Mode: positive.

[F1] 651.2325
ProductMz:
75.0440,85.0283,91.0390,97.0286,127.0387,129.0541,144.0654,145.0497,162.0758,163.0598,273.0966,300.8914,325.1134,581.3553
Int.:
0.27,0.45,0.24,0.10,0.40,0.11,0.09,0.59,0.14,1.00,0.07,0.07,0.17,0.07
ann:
C3H7O2+,C4H5O2+,C3H7O3+,C5H5O2+,C6H7O3+,C6H9O3+,-,C6H9O4+,-,C6H11O5+,C12H17O7+,-,C12H21O10+,-
Interpretation: Best ion formula, uncertain: C24H43O20+. Retention 2.6 min.

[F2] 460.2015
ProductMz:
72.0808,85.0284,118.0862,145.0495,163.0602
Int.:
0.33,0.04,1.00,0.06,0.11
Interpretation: Formula candidates: C17H34NO13+, score 0.85. Assuming C17H34NO13+: main product ions: 163.0602 C6H11O5+, 145.0495 C6H9O4+, 85.0284 C4H5O2+. Retention 2.6 min.

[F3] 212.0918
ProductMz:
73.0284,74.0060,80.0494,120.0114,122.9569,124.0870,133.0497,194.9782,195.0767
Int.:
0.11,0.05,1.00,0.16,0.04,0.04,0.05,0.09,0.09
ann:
C3H5O2+ loss of C7H9NO2,-,C5H6N+ loss of C5H8O4,-,-,-,C5H9O4+ loss of C5H5N,-,-
Interpretation: [M]+ of C10H14NO4; best candidate, uncertain: 2-(hydroxymethyl)-5-pyridin-1-ium-1-yloxolane-3,4-diol, OCC1OC([n+]2ccccc2)C(O)C1O. Retention 2.6 min.
Possible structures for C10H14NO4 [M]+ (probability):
2-(hydroxymethyl)-5-pyridin-1-ium-1-yloxolane-3,4-diol, OCC1OC([n+]2ccccc2)C(O)C1O (0.54)
2-pyridin-1-ium-1-yloxane-3,4,5-triol, OC1COC([n+]2ccccc2)C(O)C1O (0.06)
something else (0.40)

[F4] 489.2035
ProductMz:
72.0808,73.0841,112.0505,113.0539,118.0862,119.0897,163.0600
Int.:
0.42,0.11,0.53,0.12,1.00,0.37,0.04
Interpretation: Small ions: 118.0862 C5H12NO2+, 112.0505 C4H6N3O+, 72.0808 C4H10N+. Retention 2.7 min.

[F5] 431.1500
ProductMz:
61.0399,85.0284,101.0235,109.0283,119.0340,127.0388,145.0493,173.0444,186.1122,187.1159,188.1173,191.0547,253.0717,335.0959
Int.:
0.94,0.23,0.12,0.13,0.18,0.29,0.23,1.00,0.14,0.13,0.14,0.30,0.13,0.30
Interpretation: Small ions: 173.0444 C7H9O5+, 127.0388 C6H7O3+, 119.0340 C4H7O4+, 109.0283 C6H5O2+, 101.0235 C4H5O3+, 85.0284 C4H5O2+. Retention 2.7 min.

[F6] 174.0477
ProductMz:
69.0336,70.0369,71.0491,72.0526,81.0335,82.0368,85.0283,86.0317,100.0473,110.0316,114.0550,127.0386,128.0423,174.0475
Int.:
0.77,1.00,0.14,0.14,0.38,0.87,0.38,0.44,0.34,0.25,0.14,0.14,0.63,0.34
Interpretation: Composition C7H9O5+; not identified further. The selected precursor is its M+1 isotope peak. Retention 2.7 min.

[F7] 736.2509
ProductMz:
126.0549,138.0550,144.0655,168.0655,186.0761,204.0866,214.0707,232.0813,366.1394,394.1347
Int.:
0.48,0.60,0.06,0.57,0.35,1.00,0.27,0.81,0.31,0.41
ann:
C6H8NO2+,C7H8NO2+,C6H10NO3+,C8H10NO3+,C8H12NO4+,C8H14NO5+,C9H12NO5+,C9H14NO6+,C14H24NO10+,C15H24NO11+
Interpretation: Tentatively CC(=O)NC1C(OC2C(OCC3OC(C(=O)O)C(O)C3O)OC(C(O)CO)C(O)C2O)OC(CO)C(OC2OC(CO)C(O)C(O)C2O)C1O or a related isomer (C27H45NO22, [M+H]+). Likely class: Organooxygen compounds. Retention 2.7 min.
Possible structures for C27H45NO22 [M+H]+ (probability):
CC(=O)NC1C(OC2C(OCC3OC(C(=O)O)C(O)C3O)OC(C(O)CO)C(O)C2O)OC(CO)C(OC2OC(CO)C(O)C(O)C2O)C1O (0.36)
CC(=O)NC1C(OC2C(OCC3OC(C(=O)O)C(O)C3O)OC(C(O)CO)C(O)C2O)OC(CO)C(O)C1OC1OC(CO)C(O)C(O)C1O (0.12)
COC1OC(COC2OC(CO)C(OC3OC(C(=O)O)C(O)C(O)C3O)C(O)C2O)C(OC2OC(CO)C(O)C(O)C2O)C(O)C1NC(C)=O (0.04)
something else (0.48)

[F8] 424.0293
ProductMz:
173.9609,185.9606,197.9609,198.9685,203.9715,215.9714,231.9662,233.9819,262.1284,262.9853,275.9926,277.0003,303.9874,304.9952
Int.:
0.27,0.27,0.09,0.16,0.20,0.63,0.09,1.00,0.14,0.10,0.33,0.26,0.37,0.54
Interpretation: Reads as inorganic or metal-containing ion. Retention 2.7 min.

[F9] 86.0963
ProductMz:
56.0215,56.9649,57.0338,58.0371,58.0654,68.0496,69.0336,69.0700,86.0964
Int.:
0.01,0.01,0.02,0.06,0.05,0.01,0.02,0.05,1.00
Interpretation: C5H12N+; most likely C5H11N as [M+H]+. No structure assigned. Retention 2.7 min.

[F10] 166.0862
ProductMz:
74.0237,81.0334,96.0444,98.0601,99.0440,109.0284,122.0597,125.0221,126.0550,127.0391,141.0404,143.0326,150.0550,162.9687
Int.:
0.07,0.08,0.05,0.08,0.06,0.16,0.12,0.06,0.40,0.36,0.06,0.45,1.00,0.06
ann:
C2H4NO2+ loss of C7H8,C5H5O+ loss of C4H7NO,C5H6NO+ loss of C4H6O,C5H8NO+ loss of C4H4O,C5H7O2+ loss of C4H5N,C6H5O2+ loss of C3H7N,C7H8NO+ loss of C2H4O,-,C6H8NO2+ loss of C3H4,-,-,-,C8H8NO2+ loss of CH4,-
Interpretation: C9H12NO2+; most likely C9H11NO2 as [M+H]+. No structure assigned. Retention 2.7 min.
Possible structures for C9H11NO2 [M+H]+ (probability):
4-(Dimethylamino)benzoic acid, CN(C)c1ccc(C(=O)O)cc1 (0.25)
something else (0.75)

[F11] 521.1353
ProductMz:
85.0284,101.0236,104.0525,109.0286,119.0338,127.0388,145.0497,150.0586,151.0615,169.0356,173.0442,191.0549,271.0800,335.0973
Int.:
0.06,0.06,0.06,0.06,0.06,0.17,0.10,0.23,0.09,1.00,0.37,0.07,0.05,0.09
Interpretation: Small ions: 145.0497 C6H9O4+, 127.0388 C6H7O3+, 119.0338 C4H7O4+, 109.0286 C6H5O2+, 101.0236 C4H5O3+, 85.0284 C4H5O2+. Retention 2.7 min.

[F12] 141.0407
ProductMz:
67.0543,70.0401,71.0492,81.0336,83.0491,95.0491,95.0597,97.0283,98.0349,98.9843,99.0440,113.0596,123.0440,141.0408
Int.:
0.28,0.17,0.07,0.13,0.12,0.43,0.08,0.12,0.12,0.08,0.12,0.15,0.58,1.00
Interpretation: Losses from the precursor: HNCO to 98.0349. Small ions: 99.0440 C5H7O2+, 98.0349 C3H4N3O+, 97.0283 C5H5O2+, 95.0491 C6H7O+, 83.0491 C5H7O+, 81.0336 C5H5O+, 71.0492 C4H7O+, 70.0401 C2H4N3+, 67.0543 C5H7+. Retention 2.7 min.

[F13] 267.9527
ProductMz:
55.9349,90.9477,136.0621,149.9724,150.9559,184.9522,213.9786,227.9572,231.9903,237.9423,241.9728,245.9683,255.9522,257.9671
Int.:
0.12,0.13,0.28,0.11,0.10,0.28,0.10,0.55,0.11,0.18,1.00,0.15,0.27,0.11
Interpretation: Reads as inorganic or metal-containing ion. Retention 2.8 min.

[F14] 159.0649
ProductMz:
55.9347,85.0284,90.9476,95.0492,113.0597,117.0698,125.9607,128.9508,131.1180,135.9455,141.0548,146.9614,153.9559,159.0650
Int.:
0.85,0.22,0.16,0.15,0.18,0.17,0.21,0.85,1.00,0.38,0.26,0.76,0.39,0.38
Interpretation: Best ion formula, uncertain: C7H11O4+. Much of the strong signal is not assigned to this ion. Retention 2.8 min.

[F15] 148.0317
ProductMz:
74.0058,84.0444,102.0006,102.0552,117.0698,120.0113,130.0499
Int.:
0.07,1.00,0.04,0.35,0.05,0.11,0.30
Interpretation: Small ions: 102.0552 C4H8NO2+, 84.0444 C4H6NO+. Commonly read as 84.0444 (glutamate or glutamine fragment), though other structures fit. Retention 2.8 min.

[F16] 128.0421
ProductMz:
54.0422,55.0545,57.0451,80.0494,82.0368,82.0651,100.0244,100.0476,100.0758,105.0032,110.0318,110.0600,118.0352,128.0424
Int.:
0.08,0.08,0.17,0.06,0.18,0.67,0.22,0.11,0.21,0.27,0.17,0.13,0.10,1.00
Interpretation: Losses from the precursor: H2O to 110.0318, CO to 100.0476, CH2O2 to 82.0368, C2H2O3 to 54.0422. Small ions: 82.0651 C5H8N+, 80.0494 C5H6N+, 57.0451 C2H5N2+, 55.0545 C4H7+. Retention 2.8 min.

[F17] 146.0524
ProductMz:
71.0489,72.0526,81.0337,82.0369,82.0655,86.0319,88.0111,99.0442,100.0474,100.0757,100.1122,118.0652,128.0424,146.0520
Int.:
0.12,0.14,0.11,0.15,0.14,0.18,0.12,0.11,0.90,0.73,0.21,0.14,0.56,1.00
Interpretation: Best ion formula, uncertain: C6H9O4+. The selected precursor is its M+1 isotope peak. Retention 2.8 min.

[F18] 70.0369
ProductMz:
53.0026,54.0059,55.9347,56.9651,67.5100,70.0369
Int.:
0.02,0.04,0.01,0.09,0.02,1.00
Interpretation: Best ion formula, uncertain: C4H5O+. The selected precursor is its M+1 isotope peak. Retention 2.9 min.

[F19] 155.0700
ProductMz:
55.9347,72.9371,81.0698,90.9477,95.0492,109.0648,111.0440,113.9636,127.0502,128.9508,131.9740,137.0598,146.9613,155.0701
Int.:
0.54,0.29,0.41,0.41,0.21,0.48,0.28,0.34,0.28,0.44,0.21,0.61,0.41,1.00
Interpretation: Composition C8H11O3+; not identified further. Retention 3.0 min.

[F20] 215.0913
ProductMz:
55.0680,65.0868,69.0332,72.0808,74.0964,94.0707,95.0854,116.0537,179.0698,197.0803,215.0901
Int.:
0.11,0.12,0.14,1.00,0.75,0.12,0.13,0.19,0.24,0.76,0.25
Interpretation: Composition C10H15O5+; not identified further. This ion alone may not settle the call. Retention 3.1 min.

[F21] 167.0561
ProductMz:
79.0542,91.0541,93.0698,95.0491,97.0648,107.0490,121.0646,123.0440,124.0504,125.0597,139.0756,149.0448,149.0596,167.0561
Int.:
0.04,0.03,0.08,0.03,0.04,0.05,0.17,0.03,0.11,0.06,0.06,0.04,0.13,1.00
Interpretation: Best ion formula, uncertain: C6H7N4O2+. This spectrum alone may not be enough to confirm it. Retention 3.1 min.

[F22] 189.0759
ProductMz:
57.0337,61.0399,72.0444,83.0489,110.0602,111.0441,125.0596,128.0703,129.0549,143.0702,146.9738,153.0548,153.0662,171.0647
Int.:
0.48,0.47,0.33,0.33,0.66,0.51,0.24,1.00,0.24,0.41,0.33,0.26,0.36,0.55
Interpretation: Composition C8H13O5+; not identified further. This ion alone may not settle the call. Retention 3.1 min.

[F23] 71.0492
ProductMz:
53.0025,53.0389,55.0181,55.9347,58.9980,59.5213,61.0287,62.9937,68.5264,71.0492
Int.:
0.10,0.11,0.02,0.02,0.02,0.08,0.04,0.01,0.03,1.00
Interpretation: Best ion formula, uncertain: C4H7O+. Retention 3.1 min.

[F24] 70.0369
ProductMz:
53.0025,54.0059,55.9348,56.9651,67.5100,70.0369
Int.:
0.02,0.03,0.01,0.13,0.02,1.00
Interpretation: Best ion formula, uncertain: C4H5O+. The selected precursor is its M+1 isotope peak. Retention 3.1 min.

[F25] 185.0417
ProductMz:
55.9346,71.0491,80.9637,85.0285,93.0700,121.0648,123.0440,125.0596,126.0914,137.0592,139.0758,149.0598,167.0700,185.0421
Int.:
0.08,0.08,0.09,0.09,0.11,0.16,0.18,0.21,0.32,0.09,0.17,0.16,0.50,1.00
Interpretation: Best ion formula, uncertain: C6H10NaO5+. This ion alone may not settle the call. Retention 3.2 min.

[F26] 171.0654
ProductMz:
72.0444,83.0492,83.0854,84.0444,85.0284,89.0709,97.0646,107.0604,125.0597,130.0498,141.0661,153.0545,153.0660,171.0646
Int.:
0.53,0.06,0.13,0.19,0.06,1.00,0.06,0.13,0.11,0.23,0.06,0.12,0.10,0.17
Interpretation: C8H11O4+; most likely C8H10O4 as [M+H]+. No structure assigned. Retention 3.2 min.

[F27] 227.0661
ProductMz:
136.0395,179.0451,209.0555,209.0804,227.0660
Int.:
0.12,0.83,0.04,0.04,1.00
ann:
C7H6NO2+ loss of C2H5NO3,C8H7N2O3+ loss of CH4O2,C9H9N2O4+ loss of H2O,-,C9H11N2O5+ precursor
Interpretation: Likely O=c1ccn2c(n1)OC1C(O)C(CO)OC12 or a close isomer (C9H10N2O5, [M+H]+). Likely class: Diazines. Retention 3.2 min.
Possible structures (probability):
O=c1ccn2c(n1)OC1C(O)C(CO)OC12 as [M+H]+ (0.42)
O=c1ccn2c(n1)OC1C(CO)OC2C1O as [M+H]+ (0.13)
Pseudouridine, O=c1[nH]cc(C2OC(CO)C(O)C2O)c(=O)[nH]1 as [M+H-H2O]+ (0.05)
O=c1ncc2c([nH]1)OC1C2OC(CO)C1O as [M+H]+ (0.04)
something else (0.36)

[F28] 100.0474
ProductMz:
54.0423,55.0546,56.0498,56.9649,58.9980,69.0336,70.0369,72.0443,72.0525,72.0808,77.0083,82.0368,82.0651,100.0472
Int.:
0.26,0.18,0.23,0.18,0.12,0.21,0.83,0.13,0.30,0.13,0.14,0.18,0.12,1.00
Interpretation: Composition C5H7O2+; not identified further. The selected precursor is its M+1 isotope peak. Retention 3.2 min.

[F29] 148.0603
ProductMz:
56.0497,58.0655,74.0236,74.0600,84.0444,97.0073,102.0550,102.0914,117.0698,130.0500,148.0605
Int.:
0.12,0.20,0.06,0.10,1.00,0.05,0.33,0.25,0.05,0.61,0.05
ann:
C3H6N+ loss of C2H4O4,C3H8N+ loss of C2H2O4,C2H4NO2+ loss of C3H6O2,C3H8NO+ loss of C2H2O3,C4H6NO+ loss of CH2O2 + H2O,-,C4H8NO2+ loss of CH2O2,-,-,C5H8NO3+ loss of H2O,C5H10NO4+ precursor
Interpretation: Likely glutamic acid, NC(CCC(=O)O)C(=O)O (C5H9NO4, [M+H]+). Likely class: Carboxylic acids and derivatives. Retention 3.2 min.
Possible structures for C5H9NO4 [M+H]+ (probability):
glutamic acid, NC(CCC(=O)O)C(=O)O (0.89)
something else (0.11)

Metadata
Source: Homo sapiens
This injection: method: LC-MS/MS positive, data-dependent MS2 setting IE1; material: breast milk
Dataset: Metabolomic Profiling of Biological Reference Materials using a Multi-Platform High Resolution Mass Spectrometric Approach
